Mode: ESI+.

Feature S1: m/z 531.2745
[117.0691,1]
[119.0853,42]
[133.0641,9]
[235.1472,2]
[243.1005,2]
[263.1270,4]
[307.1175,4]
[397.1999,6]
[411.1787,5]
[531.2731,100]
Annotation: Ion formula probably C33H39O6+. This ion alone may not settle the call. Estimated probability 0.57. It comes off at 129 s.
Peak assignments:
  119.0853 = C9H11+
  133.0641 = C9H9O+
  235.1472 = C18H19+
  263.1270 = C15H19O4+
  307.1175 = C16H19O6+
  397.1999 = C24H29O5+
  411.1787 = C24H27O6+
  531.2731 = C33H39O6+ precursor

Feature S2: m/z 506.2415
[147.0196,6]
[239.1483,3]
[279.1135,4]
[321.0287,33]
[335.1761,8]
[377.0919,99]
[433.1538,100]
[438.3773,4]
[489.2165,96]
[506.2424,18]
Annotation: Likely formula C23H38O7P2 ([M+NH4]+, ion C23H42NO7P2+). Estimated probability 0.81. It comes off at 126 s.
Peak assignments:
  147.0196 = C5H8O3P+
  321.0287 = C11H15O7P2+
  377.0919 = C15H23O7P2+
  433.1538 = C19H31O7P2+
  489.2165 = C23H39O7P2+
  506.2424 = C23H42NO7P2+ precursor
Candidates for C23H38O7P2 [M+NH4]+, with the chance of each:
  CC(C)(C)c1cc(C(C)(C)C)c(OP2OCC3(CO2)COP(=O)(O)OC3)c(C(C)(C)C)c1 (in silico): 0.18
  other: 0.82

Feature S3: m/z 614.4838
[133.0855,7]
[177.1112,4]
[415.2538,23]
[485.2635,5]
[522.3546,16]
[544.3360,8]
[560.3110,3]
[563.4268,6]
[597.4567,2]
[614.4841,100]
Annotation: Ion formula probably C31H68NO10+. It comes off at 112 s.

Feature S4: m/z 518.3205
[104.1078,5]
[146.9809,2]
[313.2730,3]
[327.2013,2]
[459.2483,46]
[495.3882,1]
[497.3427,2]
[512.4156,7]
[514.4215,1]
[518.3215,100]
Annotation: A weak lead: LPC 16:0, C24H50NO7P, [M+Na]+. Estimated probability 0.70. It comes off at 101 s.
Peak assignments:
  104.1078 = C5H14NO+
  146.9809 = C2H5NaO4P+
  313.2730 = C19H37O3+
  459.2483 = C21H41NaO7P+
  518.3215 = C24H50NNaO7P+ precursor

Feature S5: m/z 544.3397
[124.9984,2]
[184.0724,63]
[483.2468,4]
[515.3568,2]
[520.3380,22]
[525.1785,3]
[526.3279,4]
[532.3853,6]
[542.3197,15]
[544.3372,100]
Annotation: Likely formula C28H50NO7P ([M+H]+, ion C28H51NO7P+). Class: Glycerophospholipids. Estimated probability 0.84. It comes off at 72 s.
Peak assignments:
  184.0724 = C5H15NO4P+
  526.3279 = C28H49NO6P+
  544.3372 = C28H51NO7P+ precursor

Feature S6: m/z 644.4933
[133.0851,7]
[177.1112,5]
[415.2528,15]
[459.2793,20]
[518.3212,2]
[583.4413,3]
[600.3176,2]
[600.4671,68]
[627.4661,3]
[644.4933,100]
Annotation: Likely formula C32H66O11 ([M+NH4]+, ion C32H70NO11+). It comes off at 99 s.

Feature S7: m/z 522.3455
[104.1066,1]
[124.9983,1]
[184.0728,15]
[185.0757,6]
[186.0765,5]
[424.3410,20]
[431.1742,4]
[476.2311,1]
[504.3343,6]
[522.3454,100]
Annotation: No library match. No confident formula. Mass differences fit H2O to 504.3343. Small ions: 104.1066 C5H14NO+. It comes off at 87 s.

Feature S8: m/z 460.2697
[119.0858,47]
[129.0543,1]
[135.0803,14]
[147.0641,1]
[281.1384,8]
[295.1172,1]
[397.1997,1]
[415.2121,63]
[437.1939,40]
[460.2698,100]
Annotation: Ion formula probably C26H38NO6+. Estimated probability 0.59. It comes off at 35 s.
Peak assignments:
  119.0858 = C9H11+
  135.0803 = C9H11O+
  281.1384 = C15H21O5+
  415.2121 = C24H31O6+
  460.2698 = C26H38NO6+ precursor

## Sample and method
Study design: Human plasma lipidomics after dietary interventions: a saturated versus monounsaturated fat diet for 4 weeks, or overfeeding for 2 weeks. Runs are mostly individual plasma samples plus reference pooled samples.
Run type: pooled QC
Project: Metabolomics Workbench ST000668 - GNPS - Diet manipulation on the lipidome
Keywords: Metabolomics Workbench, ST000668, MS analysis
